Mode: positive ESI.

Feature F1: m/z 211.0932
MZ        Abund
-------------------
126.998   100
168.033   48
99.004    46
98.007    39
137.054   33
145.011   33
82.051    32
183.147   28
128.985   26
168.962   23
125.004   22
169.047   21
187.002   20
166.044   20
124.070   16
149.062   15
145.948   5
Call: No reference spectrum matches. Formula: undetermined. Precursor loses C3H6 to 169.047, C5H7NO3 to 82.051. RT 111 s.

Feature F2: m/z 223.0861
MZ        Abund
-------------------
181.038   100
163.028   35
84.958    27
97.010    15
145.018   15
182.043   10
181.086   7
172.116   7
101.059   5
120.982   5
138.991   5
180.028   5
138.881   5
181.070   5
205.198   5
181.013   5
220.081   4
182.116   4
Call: Reads as metal adduct ion. Estimated probability 0.83. RT 113 s.

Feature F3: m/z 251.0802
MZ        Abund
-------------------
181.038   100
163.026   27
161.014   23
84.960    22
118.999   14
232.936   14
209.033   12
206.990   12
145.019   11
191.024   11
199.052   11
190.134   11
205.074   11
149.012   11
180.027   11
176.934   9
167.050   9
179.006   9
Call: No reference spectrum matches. Formula: undetermined. Precursor loses C3H6 to 209.033, CH2O2 to 205.074. RT 111 s.

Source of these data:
Acquired on: maXis
Method: C18 reverse phase, ESI positive, maXis
Run type: blank
Data set: Shiseido skin samples
Tags: skin, beauty products
